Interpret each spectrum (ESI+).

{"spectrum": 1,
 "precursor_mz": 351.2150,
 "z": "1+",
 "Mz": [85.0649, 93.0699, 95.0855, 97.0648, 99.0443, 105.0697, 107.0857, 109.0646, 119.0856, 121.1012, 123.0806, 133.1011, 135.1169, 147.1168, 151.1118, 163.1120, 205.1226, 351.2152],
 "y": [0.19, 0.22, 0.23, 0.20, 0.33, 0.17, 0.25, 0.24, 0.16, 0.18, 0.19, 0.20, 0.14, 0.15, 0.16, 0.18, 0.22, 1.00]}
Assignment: Ion formula probably C20H31O5+. Retention 5.4 min.
Peak formulas, by exact mass: 351.2152 precursor; 205.1226 C13H17O2+; 163.1120 C11H15O+; 151.1118 C10H15O+; 147.1168 C11H15+; 135.1169 C10H15+; 119.0856 C9H11+; 109.0646 C7H9O+; 107.0857 C8H11+; 105.0697 C8H9+; 99.0443 C5H7O2+; 97.0648 C6H9O+; 95.0855 C7H11+; 93.0699 C7H9+; 85.0649 C5H9O+

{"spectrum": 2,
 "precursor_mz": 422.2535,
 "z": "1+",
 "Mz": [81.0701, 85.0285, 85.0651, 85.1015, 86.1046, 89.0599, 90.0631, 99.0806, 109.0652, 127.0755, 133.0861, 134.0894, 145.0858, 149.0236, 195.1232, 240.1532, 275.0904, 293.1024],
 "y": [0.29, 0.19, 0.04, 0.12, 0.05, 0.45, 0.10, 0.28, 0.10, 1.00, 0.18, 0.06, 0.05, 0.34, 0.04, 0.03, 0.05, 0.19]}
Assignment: Ion formula probably C23H36NO6+. Retention 6.6 min.
Peak formulas, by exact mass: 293.1024 C15H17O6+; 149.0236 C8H5O3+; 145.0858 C7H13O3+; 127.0755 C7H11O2+; 109.0652 C7H9O+; 99.0806 C6H11O+; 85.1015 C6H13+; 85.0651 C5H9O+; 85.0285 C4H5O2+; 81.0701 C6H9+

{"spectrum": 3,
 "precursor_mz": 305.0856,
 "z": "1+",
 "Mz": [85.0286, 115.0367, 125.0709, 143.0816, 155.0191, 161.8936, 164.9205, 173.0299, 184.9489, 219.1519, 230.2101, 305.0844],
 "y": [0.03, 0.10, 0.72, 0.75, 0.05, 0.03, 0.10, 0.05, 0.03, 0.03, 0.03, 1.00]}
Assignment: Low-mass fragments fit 143.0816 C6H11N2O2+, 125.0709 C6H9N2O+. Tentative formulas, best first: C11H14N4NaO5+, score 0.10. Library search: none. Retention 0.3 min.

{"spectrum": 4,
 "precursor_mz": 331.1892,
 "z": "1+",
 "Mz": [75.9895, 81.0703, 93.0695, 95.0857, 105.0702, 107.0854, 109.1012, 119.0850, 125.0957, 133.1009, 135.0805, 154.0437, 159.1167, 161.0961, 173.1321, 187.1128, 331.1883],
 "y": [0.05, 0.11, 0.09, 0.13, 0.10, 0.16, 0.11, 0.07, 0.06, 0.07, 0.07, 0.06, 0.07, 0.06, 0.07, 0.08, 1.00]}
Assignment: Ion formula probably C18H28NaO4+. A better scan would help confirm this. Retention 5.8 min.
Peak formulas, by exact mass: 331.1883 precursor; 187.1128 C13H15O+; 173.1321 C13H17+; 161.0961 C11H13O+; 159.1167 C12H15+; 119.0850 C9H11+; 109.1012 C8H13+; 107.0854 C8H11+; 105.0702 C8H9+; 95.0857 C7H11+; 93.0695 C7H9+; 81.0703 C6H9+

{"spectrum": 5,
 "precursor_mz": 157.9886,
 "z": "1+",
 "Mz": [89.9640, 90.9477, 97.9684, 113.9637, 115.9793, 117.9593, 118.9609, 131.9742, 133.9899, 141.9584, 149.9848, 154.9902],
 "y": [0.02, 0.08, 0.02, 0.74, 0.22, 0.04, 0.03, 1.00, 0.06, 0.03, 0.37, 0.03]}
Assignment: Reads as inorganic or metal-containing ion. Retention 9.8 min.

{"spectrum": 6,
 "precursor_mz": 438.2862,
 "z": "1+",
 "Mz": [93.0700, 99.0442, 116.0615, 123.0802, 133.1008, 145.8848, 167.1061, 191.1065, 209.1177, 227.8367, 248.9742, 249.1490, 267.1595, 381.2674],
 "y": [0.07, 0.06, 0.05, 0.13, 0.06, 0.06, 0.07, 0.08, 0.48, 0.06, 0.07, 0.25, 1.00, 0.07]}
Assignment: Low-mass fragments fit 99.0442 C5H7O2+, 93.0700 C7H9+. Tentative formulas, best first: C24H40NO6+, score 0.19. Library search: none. Retention 5.9 min.

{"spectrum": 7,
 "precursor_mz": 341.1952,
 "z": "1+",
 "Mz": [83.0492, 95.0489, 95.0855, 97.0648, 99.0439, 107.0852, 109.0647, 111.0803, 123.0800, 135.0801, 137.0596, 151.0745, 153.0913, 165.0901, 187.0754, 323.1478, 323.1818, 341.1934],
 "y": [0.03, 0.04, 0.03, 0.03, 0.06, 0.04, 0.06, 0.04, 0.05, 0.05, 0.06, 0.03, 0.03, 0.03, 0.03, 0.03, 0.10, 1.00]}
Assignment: Low-mass fragments fit 153.0913 C9H13O2+, 111.0803 C7H11O+, 109.0647 C7H9O+, 107.0852 C8H11+, 99.0439 C5H7O2+, 97.0648 C6H9O+, 95.0855 C7H11+, 95.0489 C6H7O+, 83.0492 C5H7O+. No confident formula. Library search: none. Retention 2.8 min.

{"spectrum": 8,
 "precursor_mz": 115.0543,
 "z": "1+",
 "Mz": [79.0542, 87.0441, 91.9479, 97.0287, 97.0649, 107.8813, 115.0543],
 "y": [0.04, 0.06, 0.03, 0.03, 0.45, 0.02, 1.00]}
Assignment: No confident formula. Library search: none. Retention 3.9 min.

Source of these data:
Source given for the study: Homo sapiens
MS platform: Q Exactive
Preparation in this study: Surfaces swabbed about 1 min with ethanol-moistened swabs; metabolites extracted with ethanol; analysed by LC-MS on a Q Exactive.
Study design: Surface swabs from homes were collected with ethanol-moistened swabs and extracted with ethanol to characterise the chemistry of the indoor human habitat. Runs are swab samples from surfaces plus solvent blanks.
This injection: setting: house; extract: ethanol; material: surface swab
Title: Homechem LCMS data
Keywords: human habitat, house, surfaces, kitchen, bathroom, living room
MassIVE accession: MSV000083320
